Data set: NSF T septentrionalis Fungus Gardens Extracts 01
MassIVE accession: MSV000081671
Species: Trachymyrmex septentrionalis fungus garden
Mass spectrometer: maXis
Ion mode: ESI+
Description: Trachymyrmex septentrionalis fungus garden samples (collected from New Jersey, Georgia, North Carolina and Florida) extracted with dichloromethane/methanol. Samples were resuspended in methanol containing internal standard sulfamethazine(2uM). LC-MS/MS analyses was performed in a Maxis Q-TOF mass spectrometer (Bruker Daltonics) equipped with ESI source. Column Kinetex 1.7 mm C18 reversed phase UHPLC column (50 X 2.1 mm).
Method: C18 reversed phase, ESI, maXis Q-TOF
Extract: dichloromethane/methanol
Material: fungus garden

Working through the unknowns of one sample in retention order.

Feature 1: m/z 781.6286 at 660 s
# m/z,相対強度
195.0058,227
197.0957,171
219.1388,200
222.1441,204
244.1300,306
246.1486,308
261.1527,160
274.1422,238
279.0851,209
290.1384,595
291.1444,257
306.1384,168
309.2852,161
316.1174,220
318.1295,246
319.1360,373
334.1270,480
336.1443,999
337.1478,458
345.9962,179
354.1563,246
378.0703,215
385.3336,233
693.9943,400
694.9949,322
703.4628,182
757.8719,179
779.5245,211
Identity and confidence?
Tentative composition C45H85N2O8+. Another ion of the same compound would help confirm this.

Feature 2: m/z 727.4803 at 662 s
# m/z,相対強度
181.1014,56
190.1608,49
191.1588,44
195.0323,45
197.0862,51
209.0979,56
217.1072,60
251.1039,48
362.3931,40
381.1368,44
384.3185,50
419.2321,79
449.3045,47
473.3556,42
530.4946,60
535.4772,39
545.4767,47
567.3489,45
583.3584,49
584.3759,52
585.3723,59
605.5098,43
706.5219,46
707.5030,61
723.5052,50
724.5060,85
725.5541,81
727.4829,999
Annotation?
Tentative composition C45H69NaO4P+. Another ion of the same compound would help confirm this.

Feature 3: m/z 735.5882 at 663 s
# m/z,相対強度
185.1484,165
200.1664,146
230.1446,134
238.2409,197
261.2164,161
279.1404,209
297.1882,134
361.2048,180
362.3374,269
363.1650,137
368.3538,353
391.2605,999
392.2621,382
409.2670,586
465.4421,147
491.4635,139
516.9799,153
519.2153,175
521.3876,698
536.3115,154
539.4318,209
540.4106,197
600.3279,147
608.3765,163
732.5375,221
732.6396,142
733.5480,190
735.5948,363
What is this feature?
Assigned ions: 539.4318 C32H59O6+, 465.4421 C29H57N2O2+, 391.2605 C22H35N2O4+, 261.2164 C13H29N2O3+. Tentative composition C43H79N2O7+.

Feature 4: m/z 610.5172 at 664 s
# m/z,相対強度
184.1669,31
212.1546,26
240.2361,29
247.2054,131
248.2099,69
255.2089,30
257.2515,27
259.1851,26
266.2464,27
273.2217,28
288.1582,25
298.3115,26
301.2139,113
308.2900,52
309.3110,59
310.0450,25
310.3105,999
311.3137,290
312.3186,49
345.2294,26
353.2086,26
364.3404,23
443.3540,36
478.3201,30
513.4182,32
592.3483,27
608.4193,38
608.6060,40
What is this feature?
Tentative composition C40H68NO3+. A better scan would help confirm this.

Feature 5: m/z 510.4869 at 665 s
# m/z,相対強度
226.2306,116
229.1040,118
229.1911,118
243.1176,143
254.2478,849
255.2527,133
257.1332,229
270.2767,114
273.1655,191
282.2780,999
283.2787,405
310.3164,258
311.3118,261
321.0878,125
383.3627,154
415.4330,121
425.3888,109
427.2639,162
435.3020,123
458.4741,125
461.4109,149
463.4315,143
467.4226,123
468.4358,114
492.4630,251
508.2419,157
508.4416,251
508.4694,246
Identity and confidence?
Peaks explained: 282.2780 C18H36NO+, 254.2478 C16H32NO+. Tentative composition C32H64NO3+.

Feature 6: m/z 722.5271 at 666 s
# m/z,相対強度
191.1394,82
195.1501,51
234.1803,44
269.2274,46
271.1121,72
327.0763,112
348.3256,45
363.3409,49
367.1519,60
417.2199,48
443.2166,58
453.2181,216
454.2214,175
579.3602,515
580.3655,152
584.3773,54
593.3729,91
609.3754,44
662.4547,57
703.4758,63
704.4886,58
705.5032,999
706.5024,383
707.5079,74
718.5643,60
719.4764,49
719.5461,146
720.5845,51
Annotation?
Tentative composition C45H73NO4P+. Another ion of the same compound would help confirm this.

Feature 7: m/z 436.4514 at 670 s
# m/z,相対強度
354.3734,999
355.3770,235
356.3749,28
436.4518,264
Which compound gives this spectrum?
C29H58NO+; most likely C29H57NO as [M+H]+. No structure assigned.
Candidates for C29H57NO [M+H]+, with the chance of each: N-cyclohexyl-N-methyldocosanamide, CCCCCCCCCCCCCCCCCCCCCC(=O)N(C)C1CCCCC1 (0.10); CCCCCCCCCCCCCCCCCCCCCCC(=O)NC1CCCCC1 (in silico) (0.08); something else (0.82)

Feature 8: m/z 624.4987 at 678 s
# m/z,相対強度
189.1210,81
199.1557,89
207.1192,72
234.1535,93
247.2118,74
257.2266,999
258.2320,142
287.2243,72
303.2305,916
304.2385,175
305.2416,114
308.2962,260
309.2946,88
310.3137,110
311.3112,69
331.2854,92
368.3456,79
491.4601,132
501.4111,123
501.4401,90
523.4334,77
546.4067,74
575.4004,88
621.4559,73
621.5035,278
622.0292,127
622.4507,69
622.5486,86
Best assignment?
Main product ions: 491.4601 C36H59+, 331.2854 C19H39O4+, 303.2305 C20H31O2+, 257.2266 C19H29+. Tentative composition C40H66NO4+.

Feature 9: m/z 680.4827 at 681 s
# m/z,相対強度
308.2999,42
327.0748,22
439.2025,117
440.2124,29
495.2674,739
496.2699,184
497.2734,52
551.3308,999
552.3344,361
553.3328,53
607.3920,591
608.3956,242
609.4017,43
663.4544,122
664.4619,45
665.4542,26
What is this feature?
Fragment formulas: 663.4544 C42H64O4P+, 607.3920 C38H56O4P+, 495.2674 C30H40O4P+, 439.2025 C26H32O4P+. Tentative composition C42H67NO4P+.

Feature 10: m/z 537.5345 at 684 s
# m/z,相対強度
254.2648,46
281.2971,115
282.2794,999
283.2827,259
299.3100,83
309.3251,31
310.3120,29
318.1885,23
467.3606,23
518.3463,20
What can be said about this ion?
C34H69N2O2+; most likely C34H68N2O2 as [M+H]+. No structure assigned. A better scan would help confirm this.
Candidates for C34H68N2O2 [M+H]+, with the chance of each: N-[2-(hexadecanoylamino)ethyl]hexadecanamide, CCCCCCCCCCCCCCCC(=O)NCCNC(=O)CCCCCCCCCCCCCCC (0.45); something else (0.55)

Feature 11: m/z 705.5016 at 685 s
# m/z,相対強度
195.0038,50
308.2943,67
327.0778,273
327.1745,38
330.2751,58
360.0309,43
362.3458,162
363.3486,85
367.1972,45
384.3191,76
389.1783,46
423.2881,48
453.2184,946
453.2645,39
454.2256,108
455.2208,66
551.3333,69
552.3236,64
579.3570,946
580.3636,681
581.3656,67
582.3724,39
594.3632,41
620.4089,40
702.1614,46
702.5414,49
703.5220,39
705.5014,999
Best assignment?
Fragment formulas: 579.3570 C36H52O4P+, 453.2184 C27H34O4P+, 327.0778 C18H16O4P+. Tentative composition C45H70O4P+.
Candidates for C45H69O4P [M+H]+, with the chance of each: tris(4-nonylphenyl) phosphate, CCCCCCCCCc1ccc(OP(=O)(Oc2ccc(CCCCCCCCC)cc2)Oc2ccc(CCCCCCCCC)cc2)cc1 (0.09); tris(2-nonylphenyl) phosphate, CCCCCCCCCc1ccccc1OP(=O)(Oc1ccccc1CCCCCCCCC)Oc1ccccc1CCCCCCCCC (0.04); something else (0.87)

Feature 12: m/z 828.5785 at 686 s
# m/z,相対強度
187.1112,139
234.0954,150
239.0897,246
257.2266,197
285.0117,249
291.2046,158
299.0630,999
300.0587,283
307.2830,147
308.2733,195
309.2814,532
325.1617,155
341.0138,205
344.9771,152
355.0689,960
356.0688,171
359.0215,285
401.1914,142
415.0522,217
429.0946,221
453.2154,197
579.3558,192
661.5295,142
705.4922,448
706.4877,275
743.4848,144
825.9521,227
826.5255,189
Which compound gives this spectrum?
Reads as siloxane background ion. A better scan would help confirm this.

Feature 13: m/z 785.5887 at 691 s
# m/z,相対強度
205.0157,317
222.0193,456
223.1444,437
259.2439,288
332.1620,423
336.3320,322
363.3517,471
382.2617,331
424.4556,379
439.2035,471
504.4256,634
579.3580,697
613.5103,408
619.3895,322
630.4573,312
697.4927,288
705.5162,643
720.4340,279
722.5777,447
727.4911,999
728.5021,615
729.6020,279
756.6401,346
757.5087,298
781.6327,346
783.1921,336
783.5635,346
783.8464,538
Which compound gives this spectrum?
Tentative composition C44H83NO8P+. The selected precursor is its M+1 isotope peak.

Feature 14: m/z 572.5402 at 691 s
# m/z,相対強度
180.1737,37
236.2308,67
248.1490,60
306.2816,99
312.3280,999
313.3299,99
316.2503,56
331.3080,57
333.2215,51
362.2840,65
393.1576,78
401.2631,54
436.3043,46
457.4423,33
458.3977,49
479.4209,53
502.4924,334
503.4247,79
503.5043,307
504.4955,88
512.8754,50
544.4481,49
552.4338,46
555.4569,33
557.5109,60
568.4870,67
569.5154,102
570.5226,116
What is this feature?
Tentative composition C38H70NO2+.

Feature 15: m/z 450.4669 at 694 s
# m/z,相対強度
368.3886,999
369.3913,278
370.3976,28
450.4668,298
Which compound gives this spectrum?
C30H60NO+; most likely C30H59NO as [M+H]+. No structure assigned.
Candidates for C30H59NO [M+H]+, with the chance of each: CCCCCCCCCCCCCCCCCCCCCCCC(=O)NC1CCCCC1 (in silico) (0.10); something else (0.90)

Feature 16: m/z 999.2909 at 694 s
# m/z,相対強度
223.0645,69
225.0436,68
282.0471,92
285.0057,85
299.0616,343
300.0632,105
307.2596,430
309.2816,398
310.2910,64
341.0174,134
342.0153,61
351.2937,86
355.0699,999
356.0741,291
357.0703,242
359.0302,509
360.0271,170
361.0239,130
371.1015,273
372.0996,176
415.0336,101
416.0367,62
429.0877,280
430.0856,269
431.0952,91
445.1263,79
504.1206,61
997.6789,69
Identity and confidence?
Reads as siloxane background ion.

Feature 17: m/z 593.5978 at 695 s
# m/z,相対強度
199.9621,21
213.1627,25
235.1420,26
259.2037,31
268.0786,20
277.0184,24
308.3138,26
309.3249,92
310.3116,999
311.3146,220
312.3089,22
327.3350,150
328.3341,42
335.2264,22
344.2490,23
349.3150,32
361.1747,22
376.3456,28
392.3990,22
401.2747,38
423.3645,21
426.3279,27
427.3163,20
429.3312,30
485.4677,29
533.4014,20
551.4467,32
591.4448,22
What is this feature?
C38H77N2O2+; most likely C38H76N2O2 as [M+H]+. No structure assigned. A better scan would help confirm this.
Candidates for C38H76N2O2 [M+H]+, with the chance of each: CCCCCCCCCCCCCCCCCC(=O)NCCNC(=O)CCCCCCCCCCCCCCCCC (0.35); CC(C)CCCCCCCCCCCCCCC(=O)NCCNC(=O)CCCCCCCCCCCCCCC(C)C (0.04); something else (0.61)

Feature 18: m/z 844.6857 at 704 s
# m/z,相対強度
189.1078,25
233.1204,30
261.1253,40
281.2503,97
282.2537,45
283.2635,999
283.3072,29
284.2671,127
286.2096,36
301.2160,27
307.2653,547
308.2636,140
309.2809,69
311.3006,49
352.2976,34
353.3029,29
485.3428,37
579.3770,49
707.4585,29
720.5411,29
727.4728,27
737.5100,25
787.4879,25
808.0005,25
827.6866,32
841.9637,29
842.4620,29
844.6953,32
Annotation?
Tentative composition C48H94NO10+. A better scan would help confirm this.

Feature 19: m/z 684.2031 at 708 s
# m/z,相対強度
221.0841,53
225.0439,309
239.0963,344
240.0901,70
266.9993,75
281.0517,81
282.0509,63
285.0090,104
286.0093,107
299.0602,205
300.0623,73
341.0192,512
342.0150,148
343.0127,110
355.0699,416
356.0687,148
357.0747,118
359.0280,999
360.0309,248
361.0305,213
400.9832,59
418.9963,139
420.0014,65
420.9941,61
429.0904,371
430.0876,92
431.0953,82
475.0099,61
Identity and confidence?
Reads as siloxane background ion.
